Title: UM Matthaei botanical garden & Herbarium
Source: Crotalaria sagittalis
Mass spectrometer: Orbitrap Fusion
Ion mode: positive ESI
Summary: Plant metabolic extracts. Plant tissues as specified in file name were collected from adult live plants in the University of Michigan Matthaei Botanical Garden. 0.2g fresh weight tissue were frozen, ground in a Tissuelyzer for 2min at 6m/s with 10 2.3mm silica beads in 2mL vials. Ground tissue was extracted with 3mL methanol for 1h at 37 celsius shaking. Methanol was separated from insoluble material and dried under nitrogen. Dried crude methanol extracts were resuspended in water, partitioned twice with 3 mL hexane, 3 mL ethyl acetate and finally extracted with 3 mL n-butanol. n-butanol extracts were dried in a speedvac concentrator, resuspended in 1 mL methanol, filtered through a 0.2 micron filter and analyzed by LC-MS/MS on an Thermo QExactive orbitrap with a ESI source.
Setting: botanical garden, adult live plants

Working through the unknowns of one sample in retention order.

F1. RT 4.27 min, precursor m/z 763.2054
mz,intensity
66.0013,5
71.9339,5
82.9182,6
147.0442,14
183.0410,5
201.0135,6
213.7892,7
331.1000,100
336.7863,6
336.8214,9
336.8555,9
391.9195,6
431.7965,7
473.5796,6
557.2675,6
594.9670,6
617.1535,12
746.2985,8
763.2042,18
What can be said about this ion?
Tentatively CC1OC(Oc2c(-c3ccc(O)cc3)oc3cc(OC4OC(CO)C(O)C(O)C4OC4OC(C)C(O)C(O)C4O)cc(O)c3c2=O)C(O)C(O)C1O or a related isomer (C33H40O19, [M+Na]+). Class: Flavonoids.
Chance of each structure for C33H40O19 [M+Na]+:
  Kaempferol-3-Glucoside-2''-Rhamnoside-7-Rhamnoside, CC1OC(Oc2cc(O)c3c(=O)c(OC4OC(CO)C(O)C(O)C4OC4OC(C)C(O)C(O)C4O)c(-c4ccc(O)cc4)oc3c2)C(O)C(O)C1O, p=0.29
  CC1OC(Oc2c(-c3ccc(O)cc3)oc3cc(OC4OC(CO)C(O)C(O)C4OC4OC(C)C(O)C(O)C4O)cc(O)c3c2=O)C(O)C(O)C1O, p=0.14
  CC1OC(Oc2cc(O)c3c(=O)c(OC4OC(C)C(OC5OC(CO)C(O)C(O)C5O)C(O)C4O)c(-c4ccc(O)cc4)oc3c2)C(O)C(O)C1O, p=0.10
  Grosvenorine, CC1OC(Oc2c(-c3ccc(O)cc3)oc3cc(OC4OC(C)C(O)C(O)C4OC4OC(CO)C(O)C(O)C4O)cc(O)c3c2=O)C(O)C(O)C1O, p=0.07
  CC1OC(Oc2cc(O)c3c(=O)c(OC4OC(CO)C(OC5OC(C)C(O)C(O)C5O)C(O)C4O)c(-c4ccc(O)cc4)oc3c2)C(O)C(O)C1O, p=0.05
  not listed, p=0.35
Peaks:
  763.2042 C33H40NaO19+ precursor
  617.1535 C29H29O15+
  331.1000 C12H20NaO9+
  183.0410 C10H8NaO2+
  147.0442 C9H7O2+

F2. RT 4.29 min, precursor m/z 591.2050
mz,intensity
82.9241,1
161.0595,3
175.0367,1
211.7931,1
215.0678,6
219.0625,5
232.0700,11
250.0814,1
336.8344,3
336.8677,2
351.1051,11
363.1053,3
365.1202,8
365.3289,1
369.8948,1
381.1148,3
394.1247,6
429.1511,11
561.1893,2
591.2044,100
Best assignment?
Tentatively Citrusin B, COc1cc(C(O)C(CO)Oc2c(OC)cc(C=CCO)cc2OC)ccc1OC1OC(CO)C(O)C(O)C1O or a related isomer (C27H36O13, [M+Na]+). Class: Lignan glycosides.
Chance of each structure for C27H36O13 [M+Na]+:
  Citrusin B, COc1cc(C(O)C(CO)Oc2c(OC)cc(C=CCO)cc2OC)ccc1OC1OC(CO)C(O)C(O)C1O, p=0.57
  not listed, p=0.43
Peaks:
  591.2044 C27H36NaO13+ precursor
  429.1511 C21H26NaO8+
  381.1148 C16H22NaO9+
  365.1202 C16H22NaO8+
  363.1053 C16H20NaO8+
  351.1051 C15H20NaO8+
  250.0814 C11H15NaO5+•
  232.0700 C11H13NaO4+•
  219.0625 C10H12NaO4+
  215.0678 C11H12NaO3+
  175.0367 C8H8NaO3+
  161.0595 C10H9O2+

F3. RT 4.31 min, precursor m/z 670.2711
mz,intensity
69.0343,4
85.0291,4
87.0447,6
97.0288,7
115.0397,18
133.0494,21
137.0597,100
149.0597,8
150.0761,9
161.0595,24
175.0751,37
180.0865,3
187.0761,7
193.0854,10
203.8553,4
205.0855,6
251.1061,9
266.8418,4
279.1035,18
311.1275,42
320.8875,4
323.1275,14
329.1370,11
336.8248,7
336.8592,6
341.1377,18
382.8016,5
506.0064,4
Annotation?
Tentatively COc1cc(C2Oc3c(OC)cc(C=CCO)cc3C2CO)ccc1OC1OC(CO)C(O)C(O)C1OC1OCC(O)(CO)C1O or a related isomer (C31H40O15, [M+NH4]+). Class: 2-arylbenzofuran flavonoids.
Chance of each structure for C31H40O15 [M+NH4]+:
  COc1cc(C2Oc3c(OC)cc(C=CCO)cc3C2CO)ccc1OC1OC(CO)C(O)C(O)C1OC1OCC(O)(CO)C1O, p=0.34
  COc1cc(C2OCC3C(c4ccc(OC5OCC(O)(CO)C5O)c(OC)c4)OCC23)ccc1OC1OC(CO)C(O)C(O)C1O, p=0.05
  not listed, p=0.61
Peaks:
  341.1377 C20H21O5+
  329.1370 C19H21O5+
  323.1275 C20H19O4+
  311.1275 C19H19O4+
  279.1035 C21H13N+•
  251.1061 C17H15O2+
  205.0855 C12H13O3+
  193.0854 C11H13O3+
  187.0761 C12H11O2+
  175.0751 C11H11O2+
  161.0595 C10H9O2+
  150.0761 C5H12NO4+
  149.0597 C9H9O2+
  137.0597 C8H9O2+
  133.0494 C5H9O4+
  115.0397 C5H7O3+
  97.0288 C5H5O2+
  87.0447 C4H7O2+
  85.0291 C4H5O2+
  69.0343 C4H5O+
